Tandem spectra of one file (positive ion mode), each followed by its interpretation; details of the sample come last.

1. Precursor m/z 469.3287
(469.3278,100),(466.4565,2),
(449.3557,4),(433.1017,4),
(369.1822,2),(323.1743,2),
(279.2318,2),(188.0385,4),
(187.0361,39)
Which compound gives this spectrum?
Tentative composition C28H46NaO4+. (p = 0.62). Observed at 591 s.
Fragment ions: 187.0361 C9H8NaO3+ | 279.2318 C18H31O2+ | 469.3278 C28H46NaO4+ (precursor)

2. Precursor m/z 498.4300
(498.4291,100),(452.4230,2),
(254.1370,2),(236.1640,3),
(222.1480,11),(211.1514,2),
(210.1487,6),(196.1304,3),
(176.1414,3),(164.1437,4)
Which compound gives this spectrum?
Mass differences fit CH2O2 to 452.4230. Formula candidates: C33H56NO2+ (46% of fragment height). The first would be C33H55NO2 as [M+H]+. If C33H56NO2+: peaks explained: 452.4230 C32H54N+, 236.1640 C14H22NO2+, 222.1480 C13H20NO2+, 210.1487 C12H20NO2+, 164.1437 C11H18N+. Observed at 584 s.

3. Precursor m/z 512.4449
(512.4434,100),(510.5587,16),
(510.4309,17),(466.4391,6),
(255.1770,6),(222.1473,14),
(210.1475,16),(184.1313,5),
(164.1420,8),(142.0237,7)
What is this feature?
Mass differences fit CH2O2 to 466.4391. Observed at 605 s.

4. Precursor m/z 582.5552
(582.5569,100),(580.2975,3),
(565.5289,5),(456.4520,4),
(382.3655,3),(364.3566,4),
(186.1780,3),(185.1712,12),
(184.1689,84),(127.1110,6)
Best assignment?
Formula candidates: C35H72N3O3+ (66% of fragment height). The first would be C35H71N3O3 as [M+H]+. If C35H72N3O3+: fragments: 565.5289 C35H69N2O3+, 456.4520 C27H58N3O2+, 364.3566 C24H46NO+, 184.1689 C11H22NO+, 127.1110 C8H15O+. Observed at 590 s.

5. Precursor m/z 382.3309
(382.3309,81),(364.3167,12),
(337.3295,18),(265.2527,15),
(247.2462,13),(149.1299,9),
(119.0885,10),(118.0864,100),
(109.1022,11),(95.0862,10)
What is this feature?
A weak lead: FA 18:1 amide of valine, C23H43NO3, [M+H]+. A better scan would help confirm this. (p = 0.70). Observed at 584 s.
Fragment ions: 95.0862 C7H11+ | 118.0864 C5H12NO2+ | 265.2527 C18H33O+ | 382.3309 C23H44NO3+ (precursor)

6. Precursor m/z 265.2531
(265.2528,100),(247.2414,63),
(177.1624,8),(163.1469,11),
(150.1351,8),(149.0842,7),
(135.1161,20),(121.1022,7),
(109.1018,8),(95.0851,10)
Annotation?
Composition C18H33O+; not identified further. A better scan would help confirm this. (p = 0.98). Observed at 606 s.
Fragment ions: 95.0851 C7H11+ | 109.1018 C8H13+ | 135.1161 C10H15+ | 247.2414 C18H31+ loss of H2O | 265.2528 C18H33O+ (precursor)

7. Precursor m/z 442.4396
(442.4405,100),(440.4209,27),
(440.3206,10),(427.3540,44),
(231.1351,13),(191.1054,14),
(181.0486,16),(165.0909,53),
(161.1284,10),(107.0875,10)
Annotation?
Unassigned. Observed at 605 s.

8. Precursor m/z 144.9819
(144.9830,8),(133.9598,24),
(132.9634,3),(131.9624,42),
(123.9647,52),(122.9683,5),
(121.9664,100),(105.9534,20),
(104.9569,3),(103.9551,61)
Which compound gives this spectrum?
Likely inorganic or metal-containing ion. (p = 0.80). Observed at 611 s.

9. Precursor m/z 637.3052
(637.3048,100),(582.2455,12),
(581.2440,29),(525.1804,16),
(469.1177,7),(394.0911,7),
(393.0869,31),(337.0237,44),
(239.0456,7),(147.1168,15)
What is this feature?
Tentative composition C33H51O8P2+. (p = 0.58). Observed at 586 s.
Fragment ions: 147.1168 C11H15+ | 337.0237 C11H15O8P2+ | 393.0869 C15H23O8P2+ | 469.1177 C21H27O8P2+ | 525.1804 C25H35O8P2+ | 581.2440 C29H43O8P2+ loss of C4H8 | 637.3048 C33H51O8P2+ (precursor)
Candidates for C33H50O8P2 [M+H]+, with the chance of each: CC(C)(C)c1ccc(OP2(=O)OCC3(CO2)COP(=O)(Oc2ccc(C(C)(C)C)cc2C(C)(C)C)OC3)c(C(C)(C)C)c1 47% | not listed 53%

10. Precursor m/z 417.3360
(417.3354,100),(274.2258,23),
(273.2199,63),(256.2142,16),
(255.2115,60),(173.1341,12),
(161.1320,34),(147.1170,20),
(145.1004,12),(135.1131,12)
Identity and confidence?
Formula candidates: C27H45O3+ (44% of fragment height). If C27H45O3+: assigned ions: 273.2199 C19H29O+, 255.2115 C19H27+, 161.1320 C12H17+, 147.1170 C11H15+, 145.1004 C11H13+. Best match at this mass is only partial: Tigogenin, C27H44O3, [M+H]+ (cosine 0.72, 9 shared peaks). Observed at 601 s.

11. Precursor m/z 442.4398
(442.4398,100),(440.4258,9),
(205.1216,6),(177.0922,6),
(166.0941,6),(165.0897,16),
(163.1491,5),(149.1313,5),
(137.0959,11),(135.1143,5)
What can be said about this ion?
Unknown. Observed at 612 s.

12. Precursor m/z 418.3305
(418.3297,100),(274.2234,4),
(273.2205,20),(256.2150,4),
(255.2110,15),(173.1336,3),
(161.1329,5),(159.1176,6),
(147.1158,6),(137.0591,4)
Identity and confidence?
Composition C24H45NNaO3+; not identified further. Another ion of the same compound would help confirm this. Observed at 603 s.

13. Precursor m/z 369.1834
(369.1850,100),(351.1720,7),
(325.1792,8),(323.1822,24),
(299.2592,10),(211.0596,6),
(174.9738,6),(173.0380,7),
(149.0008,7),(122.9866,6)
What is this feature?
Mass differences fit H2O to 351.1720. Observed at 587 s.

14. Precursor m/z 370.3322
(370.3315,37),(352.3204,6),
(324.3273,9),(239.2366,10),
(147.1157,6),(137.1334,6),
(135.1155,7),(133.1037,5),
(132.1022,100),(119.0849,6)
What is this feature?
[M+H]+ of C22H43NO3; a weak lead is Leu-C16:0, CCCCCCCCCCCCCCCC(=O)NC(CC(C)C)C(=O)O or something close to it. Class: Carboxylic acids and derivatives. (p = 0.57). Observed at 592 s.
Fragment ions: 119.0849 C9H11+ | 132.1022 C6H14NO2+ | 239.2366 C16H31O+ | 324.3273 C21H42NO+ loss of CH2O2 | 352.3204 C22H42NO2+ loss of H2O | 370.3315 C22H44NO3+ (precursor)
Candidates for C22H43NO3 [M+H]+, with the chance of each: Leu-C16:0, CCCCCCCCCCCCCCCC(=O)NC(CC(C)C)C(=O)O 34% | N-Palmitoyl isoleucine, CCCCCCCCCCCCCCCC(=O)NC(C(=O)O)C(C)CC 7% | not listed 59%

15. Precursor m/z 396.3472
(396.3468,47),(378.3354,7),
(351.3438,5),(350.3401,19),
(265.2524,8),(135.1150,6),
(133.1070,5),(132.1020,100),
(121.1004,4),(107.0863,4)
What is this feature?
A weak lead: FA 18:1 amide of leucine, C24H45NO3, [M+H]+. (p = 0.65). Observed at 602 s.
Fragment ions: 107.0863 C8H11+ | 121.1004 C9H13+ | 132.1020 C6H14NO2+ | 265.2524 C18H33O+ | 350.3401 C23H44NO+ loss of CH2O2 | 378.3354 C24H44NO2+ loss of H2O | 396.3468 C24H46NO3+ (precursor)

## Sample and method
Sample origin: Homo sapiens
Mass spectrometer: maXis
Study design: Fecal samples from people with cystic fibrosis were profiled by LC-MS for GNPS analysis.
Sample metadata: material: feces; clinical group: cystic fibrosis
Dataset: CF Fecal study
